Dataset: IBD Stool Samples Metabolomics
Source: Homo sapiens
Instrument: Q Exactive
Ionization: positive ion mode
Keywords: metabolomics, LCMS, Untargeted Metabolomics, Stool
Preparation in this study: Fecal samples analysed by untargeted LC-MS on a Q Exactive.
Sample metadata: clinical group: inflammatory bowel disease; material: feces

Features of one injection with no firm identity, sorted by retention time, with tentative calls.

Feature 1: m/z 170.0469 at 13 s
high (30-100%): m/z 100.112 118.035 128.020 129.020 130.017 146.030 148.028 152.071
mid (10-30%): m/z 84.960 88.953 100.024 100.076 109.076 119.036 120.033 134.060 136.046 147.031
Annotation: Small ions: 109.076 C6H9N2+.

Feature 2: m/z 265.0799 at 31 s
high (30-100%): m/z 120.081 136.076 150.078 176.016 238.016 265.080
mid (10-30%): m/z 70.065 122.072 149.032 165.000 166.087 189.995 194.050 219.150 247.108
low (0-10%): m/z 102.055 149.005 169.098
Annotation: Ion formula C10H14N2NaO5+; adduct and structure open.

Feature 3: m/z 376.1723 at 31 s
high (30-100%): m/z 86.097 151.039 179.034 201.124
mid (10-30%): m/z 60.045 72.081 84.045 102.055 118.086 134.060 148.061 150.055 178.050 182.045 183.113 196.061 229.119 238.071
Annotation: Ion C15H26N3O8+, likely [M+H]+ of C15H25N3O8; structure open. This scan alone may not settle the call. (p = 0.89).
Fragment ions: 60.045: C2H6NO+; 72.081: C4H10N+; 84.045: C4H6NO+; 86.097: C5H12N+; 102.055: C4H8NO2+; 118.086: C5H12NO2+; 134.060: C8H8NO+; 148.061: C5H10NO4+; 150.055: C8H8NO2+; 151.039: C8H7O3+; 178.050: C9H8NO3+; 179.034: C9H7O4+; 182.045: C8H8NO4+; 183.113: C9H15N2O2+; 196.061: C9H10NO4+; 201.124: C9H17N2O3+; 229.119: C10H17N2O4+

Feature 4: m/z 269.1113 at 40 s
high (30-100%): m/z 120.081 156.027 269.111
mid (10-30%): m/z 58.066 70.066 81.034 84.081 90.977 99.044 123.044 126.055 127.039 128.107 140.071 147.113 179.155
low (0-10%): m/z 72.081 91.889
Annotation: Ion C10H18N2NaO5+, likely [M+Na]+ of C10H18N2O5; structure open. This scan alone may not settle the call. (p = 0.84).
Fragment ions: 58.066: C3H8N+; 70.066: C4H8N+; 72.081: C4H10N+; 81.034: C5H5O+; 84.081: C5H10N+; 99.044: C5H7O2+; 120.081: C8H10N+; 123.044: C7H7O2+; 126.055: C6H8NO2+; 127.039: C6H7O3+; 128.107: C7H14NO+; 140.071: C7H10NO2+; 147.113: C6H15N2O2+; 156.027: C4H7NNaO4+; 269.111: C10H18N2NaO5+ (precursor)

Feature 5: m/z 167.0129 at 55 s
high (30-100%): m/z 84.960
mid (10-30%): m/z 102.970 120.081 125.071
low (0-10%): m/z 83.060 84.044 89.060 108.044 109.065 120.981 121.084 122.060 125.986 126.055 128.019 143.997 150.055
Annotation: Likely calcium adduct ion: CaC5H7N2O2+. (p = 0.86)

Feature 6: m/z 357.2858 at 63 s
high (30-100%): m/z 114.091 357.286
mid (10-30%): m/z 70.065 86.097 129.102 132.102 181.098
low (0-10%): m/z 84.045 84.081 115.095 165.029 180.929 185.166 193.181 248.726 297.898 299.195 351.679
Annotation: Tentative formulas, best first: C18H37N4O3+, score 0.12. Small ions: 132.102 C6H14NO2+, 129.102 C6H13N2O+, 114.091 C6H12NO+, 86.097 C5H12N+, 84.081 C5H10N+, 84.045 C4H6NO+, 70.065 C4H8N+. Often a marker: 86.097 (leucine or isoleucine immonium); isomers are possible.

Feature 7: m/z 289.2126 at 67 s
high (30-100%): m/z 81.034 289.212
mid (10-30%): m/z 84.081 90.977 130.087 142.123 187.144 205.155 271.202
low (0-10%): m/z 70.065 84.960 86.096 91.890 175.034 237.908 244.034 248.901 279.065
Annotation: Ion C14H29N2O4+, likely [M+H]+ of C14H28N2O4; structure open. (p = 0.83).
Fragment ions: 70.065: C4H8N+; 81.034: C5H5O+; 84.081: C5H10N+; 86.096: C5H12N+; 130.087: C6H12NO2+; 142.123: C8H16NO+; 187.144: C9H19N2O2+; 205.155: C9H21N2O3+ (loss of C5H8O); 271.202: C14H27N2O3+ (loss of H2O); 289.212: C14H29N2O4+ (precursor)

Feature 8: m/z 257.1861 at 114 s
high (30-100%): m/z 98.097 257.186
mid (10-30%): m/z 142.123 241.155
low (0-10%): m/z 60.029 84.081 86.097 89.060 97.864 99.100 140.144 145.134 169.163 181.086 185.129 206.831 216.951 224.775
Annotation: Ion C13H25N2O3+, likely [M+H]+ of C13H24N2O3; structure open. Likely class: Carboxylic acids and derivatives. This scan alone may not settle the call. (p = 0.78).
Fragment ions: 84.081: C5H10N+; 86.097: C5H12N+; 98.097: C6H12N+; 140.144: C9H18N+; 142.123: C8H16NO+; 145.134: C7H17N2O+; 185.129: C9H17N2O2+ (loss of C4H8O); 241.155: C12H21N2O3+ (loss of CH4); 257.186: C13H25N2O3+ (precursor)
Structure candidates for C13H24N2O3 [M+H]+, most likely first: 3-methyl-2-(3-piperidin-1-ylpropanoylamino)butanoic acid, CC(C)C(NC(=O)CCN1CCCCC1)C(=O)O: 8%; 4-methyl-2-[(2-piperidin-1-ylacetyl)amino]pentanoic acid, CC(C)CC(NC(=O)CN1CCCCC1)C(=O)O: 6%; 3-methyl-2-[(2-piperidin-1-ylacetyl)amino]pentanoic acid, CCC(C)C(NC(=O)CN1CCCCC1)C(=O)O: 4%; other: 82%

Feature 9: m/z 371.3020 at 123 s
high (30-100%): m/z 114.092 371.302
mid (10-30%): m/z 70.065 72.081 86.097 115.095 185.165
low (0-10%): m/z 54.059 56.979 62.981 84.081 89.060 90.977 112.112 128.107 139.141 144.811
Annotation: Tentative formulas, best first: C19H39N4O3+, score 0.38. Small ions: 128.107 C7H14NO+, 114.092 C6H12NO+, 112.112 C7H14N+, 89.060 C4H9O2+, 86.097 C5H12N+, 84.081 C5H10N+, 72.081 C4H10N+, 70.065 C4H8N+.

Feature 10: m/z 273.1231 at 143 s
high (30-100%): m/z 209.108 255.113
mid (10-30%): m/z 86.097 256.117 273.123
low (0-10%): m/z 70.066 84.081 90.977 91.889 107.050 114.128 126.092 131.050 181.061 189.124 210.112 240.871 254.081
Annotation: Ion C15H17N2O3+, likely [M+H]+ of C15H16N2O3; structure open. Likely class: Carboxylic acids and derivatives. (p = 0.78).
Fragment ions: 70.066: C4H8N+; 86.097: C5H12N+; 107.050: C7H7O+; 126.092: C7H12NO+; 181.061: C8H9N2O3+ (loss of C7H8); 209.108: C14H13N2+ (loss of CH2O2 + H2O); 255.113: C15H15N2O2+ (loss of H2O); 273.123: C15H17N2O3+ (precursor)

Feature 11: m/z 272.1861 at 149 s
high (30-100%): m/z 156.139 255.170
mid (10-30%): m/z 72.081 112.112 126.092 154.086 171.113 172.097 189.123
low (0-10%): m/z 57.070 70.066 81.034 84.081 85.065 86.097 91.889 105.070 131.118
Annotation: Best ion formula, uncertain: C14H26NO4+. This scan alone may not settle the call. (p = 0.75).
Fragment ions: 57.070: C4H9+; 70.066: C4H8N+; 72.081: C4H10N+; 81.034: C5H5O+; 84.081: C5H10N+; 85.065: C5H9O+; 86.097: C5H12N+; 105.070: C8H9+; 112.112: C7H14N+; 126.092: C7H12NO+; 154.086: C8H12NO2+; 156.139: C9H18NO+; 172.097: C8H14NO3+

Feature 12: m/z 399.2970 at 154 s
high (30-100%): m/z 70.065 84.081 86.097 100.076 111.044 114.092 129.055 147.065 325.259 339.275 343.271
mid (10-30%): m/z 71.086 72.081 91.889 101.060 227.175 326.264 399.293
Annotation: Ion C20H39N4O4+, likely [M+H]+ of C20H38N4O4; structure open. (p = 0.70).
Fragment ions: 70.065: C4H8N+; 71.086: C5H11+; 72.081: C4H10N+; 84.081: C5H10N+; 86.097: C5H12N+; 100.076: C5H10NO+; 101.060: C5H9O2+; 111.044: C6H7O2+; 114.092: C6H12NO+; 129.055: C6H9O3+; 147.065: C6H11O4+; 227.175: C12H23N2O2+; 325.259: C17H33N4O2+ (loss of C3H6O2); 339.275: C18H35N4O2+ (loss of C2H4O2); 343.271: C17H35N4O3+ (loss of C3H4O); 399.293: C20H39N4O4+ (precursor)

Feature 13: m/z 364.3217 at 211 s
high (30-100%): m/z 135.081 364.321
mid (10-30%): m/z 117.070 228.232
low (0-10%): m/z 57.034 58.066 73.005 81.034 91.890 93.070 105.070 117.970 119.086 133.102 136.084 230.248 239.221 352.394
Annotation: Ion C23H42NO2+, likely [M]+ of C23H42NO2; structure open. (p = 0.82).
Fragment ions: 57.034: C3H5O+; 58.066: C3H8N+; 105.070: C8H9+; 117.070: C9H9+; 119.086: C9H11+; 135.081: C9H11O+; 228.232: C14H30NO+; 230.248: C14H32NO+; 364.321: C23H42NO2+ (precursor)

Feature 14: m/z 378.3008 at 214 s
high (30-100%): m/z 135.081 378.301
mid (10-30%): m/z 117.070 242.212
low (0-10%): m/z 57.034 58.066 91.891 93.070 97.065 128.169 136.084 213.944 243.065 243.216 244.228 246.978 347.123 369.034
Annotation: Ion C23H40NO3+, likely [M]+ of C23H40NO3; structure open. (p = 0.84).
Fragment ions: 57.034: C3H5O+; 58.066: C3H8N+; 93.070: C7H9+; 97.065: C6H9O+; 117.070: C9H9+; 135.081: C9H11O+; 242.212: C14H28NO2+; 244.228: C14H30NO2+; 378.301: C23H40NO3+ (precursor)

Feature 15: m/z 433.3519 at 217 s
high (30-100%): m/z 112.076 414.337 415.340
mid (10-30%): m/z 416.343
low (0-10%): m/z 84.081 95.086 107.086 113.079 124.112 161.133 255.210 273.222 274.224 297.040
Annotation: Ion C27H46NO3+, likely [M+H]+ of C27H45NO3; structure open. The selected precursor is its M+1 isotope peak. (p = 0.80)

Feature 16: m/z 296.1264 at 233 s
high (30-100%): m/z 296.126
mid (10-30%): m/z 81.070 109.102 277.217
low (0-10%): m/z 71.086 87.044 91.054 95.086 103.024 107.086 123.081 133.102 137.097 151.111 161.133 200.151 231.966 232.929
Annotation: Best ion formula, uncertain: C16H17F3NO+. This scan alone may not settle the call. (p = 0.90).
Fragment ions: 71.086: C5H11+; 81.070: C6H9+; 91.054: C7H7+; 95.086: C7H11+; 107.086: C8H11+; 109.102: C8H13+; 123.081: C8H11O+; 137.097: C9H13O+; 151.111: C10H15O+; 161.133: C12H17+; 296.126: C16H17F3NO+ (precursor)

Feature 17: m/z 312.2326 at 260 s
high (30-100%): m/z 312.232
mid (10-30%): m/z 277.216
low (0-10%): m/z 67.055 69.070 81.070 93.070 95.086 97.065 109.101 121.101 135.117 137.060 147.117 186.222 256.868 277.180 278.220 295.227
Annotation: Best ion formula, uncertain: C21H30NO+.

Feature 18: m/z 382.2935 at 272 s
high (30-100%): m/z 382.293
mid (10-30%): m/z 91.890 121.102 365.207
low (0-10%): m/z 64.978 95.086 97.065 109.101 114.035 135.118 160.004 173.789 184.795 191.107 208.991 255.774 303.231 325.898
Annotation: Ion formula C20H41NNaO4+; adduct and structure open. This ion alone may not settle the call.

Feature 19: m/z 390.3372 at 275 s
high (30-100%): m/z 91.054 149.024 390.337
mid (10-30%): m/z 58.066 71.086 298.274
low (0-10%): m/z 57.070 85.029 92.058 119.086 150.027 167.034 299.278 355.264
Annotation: Ion C25H44NO2+, likely [M]+ of C25H44NO2; structure open. Likely class: Benzene and substituted derivatives. (p = 0.93).
Fragment ions: 57.070: C4H9+; 58.066: C3H8N+; 71.086: C5H11+; 85.029: C4H5O2+; 91.054: C7H7+; 298.274: C18H36NO2+ (loss of C7H8); 390.337: C25H44NO2+ (precursor)
Structure candidates for C25H44NO2 [M]+, most likely first: C[N+](C)(CCCCCCCCCCCCCCCC(=O)O)Cc1ccccc1 (in silico): 17%; COC(=O)CCCCCCCCCCCCCC[N+](C)(C)Cc1ccccc1 (in silico): 4%; other: 79%

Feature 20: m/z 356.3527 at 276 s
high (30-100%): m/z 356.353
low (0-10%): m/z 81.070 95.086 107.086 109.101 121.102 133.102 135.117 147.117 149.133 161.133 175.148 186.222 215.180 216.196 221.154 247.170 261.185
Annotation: Best ion formula, uncertain: C22H46NO2+. (p = 0.52).
Fragment ions: 81.070: C6H9+; 95.086: C7H11+; 107.086: C8H11+; 109.101: C8H13+; 121.102: C9H13+; 133.102: C10H13+; 135.117: C10H15+; 147.117: C11H15+; 149.133: C11H17+; 161.133: C12H17+; 175.148: C13H19+; 186.222: C12H28N+; 216.196: C12H26NO2+; 356.353: C22H46NO2+ (precursor)

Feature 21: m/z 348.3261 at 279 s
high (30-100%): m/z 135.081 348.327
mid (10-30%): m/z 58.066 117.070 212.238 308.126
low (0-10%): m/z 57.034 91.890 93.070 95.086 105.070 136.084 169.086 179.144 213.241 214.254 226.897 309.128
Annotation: Likely CCCCCCCCCCCC[N+](C)(C)C(C)C(O)c1ccccc1 or a close isomer (C23H42NO, [M]+). Likely class: Benzene and substituted derivatives. (p = 0.72).
Fragment ions: 57.034: C3H5O+; 58.066: C3H8N+; 93.070: C7H9+; 105.070: C8H9+; 117.070: C9H9+; 135.081: C9H11O+; 212.238: C14H30N+; 214.254: C14H32N+; 348.327: C23H42NO+ (precursor)
Structure candidates for C23H42NO [M]+, most likely first: CCCCCCCCCCCC[N+](C)(C)C(C)C(O)c1ccccc1: 72%; other: 28%

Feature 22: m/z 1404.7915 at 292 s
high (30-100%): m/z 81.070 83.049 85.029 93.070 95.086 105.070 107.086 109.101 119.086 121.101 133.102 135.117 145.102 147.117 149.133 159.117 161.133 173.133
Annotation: Best ion formula, uncertain: C70H118NO27+. (p = 0.55).
Fragment ions: 81.070: C6H9+; 83.049: C5H7O+; 85.029: C4H5O2+; 93.070: C7H9+; 95.086: C7H11+; 105.070: C8H9+; 107.086: C8H11+; 109.101: C8H13+; 119.086: C9H11+; 121.101: C9H13+; 133.102: C10H13+; 135.117: C10H15+; 145.102: C11H13+; 147.117: C11H15+; 149.133: C11H17+; 159.117: C12H15+; 161.133: C12H17+; 173.133: C13H17+

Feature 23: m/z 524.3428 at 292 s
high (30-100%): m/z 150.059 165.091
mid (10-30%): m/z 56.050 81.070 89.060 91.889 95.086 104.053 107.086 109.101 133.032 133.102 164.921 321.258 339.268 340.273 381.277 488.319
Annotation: Ion C29H50NO5S+, likely [M+H]+ of C29H49NO5S; structure open. Likely class: Steroids and steroid derivatives. (p = 0.89).
Fragment ions: 56.050: C3H6N+; 81.070: C6H9+; 95.086: C7H11+; 104.053: C4H10NS+; 107.086: C8H11+; 109.101: C8H13+; 133.032: C5H9O2S+; 133.102: C10H13+; 150.059: C5H12NO2S+; 165.091: C10H13O2+; 339.268: C24H35O+; 488.319: C29H46NO3S+ (loss of 2 H2O)
Structure candidates for C29H49NO5S [M+H]+, most likely first: Met-DCA, CSCCC(NC(=O)CCC(C)C1CCC2C3CCC4CC(O)CCC4(C)C3CC(O)C12C)C(=O)O: 22%; other: 78%

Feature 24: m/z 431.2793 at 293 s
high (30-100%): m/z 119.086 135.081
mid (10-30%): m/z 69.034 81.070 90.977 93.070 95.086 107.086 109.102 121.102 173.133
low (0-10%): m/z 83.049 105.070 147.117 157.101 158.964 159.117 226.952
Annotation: Best ion formula, uncertain: C26H39O5+. (p = 0.80).
Fragment ions: 69.034: C4H5O+; 81.070: C6H9+; 83.049: C5H7O+; 93.070: C7H9+; 95.086: C7H11+; 105.070: C8H9+; 107.086: C8H11+; 109.102: C8H13+; 119.086: C9H11+; 121.102: C9H13+; 135.081: C9H11O+; 147.117: C11H15+; 157.101: C12H13+; 159.117: C12H15+; 173.133: C13H17+

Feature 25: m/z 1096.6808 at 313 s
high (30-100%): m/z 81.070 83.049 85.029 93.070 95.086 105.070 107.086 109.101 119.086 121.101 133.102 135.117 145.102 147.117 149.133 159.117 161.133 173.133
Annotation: Small ions: 173.133 C13H17+, 161.133 C12H17+, 159.117 C12H15+, 149.133 C11H17+, 147.117 C11H15+, 145.102 C11H13+, 135.117 C10H15+, 133.102 C10H13+, 121.101 C9H13+, 119.086 C9H11+, 109.101 C8H13+, 107.086 C8H11+, 105.070 C8H9+, 95.086 C7H11+, 93.070 C7H9+, 85.029 C4H5O2+, 83.049 C5H7O+, 81.070 C6H9+.
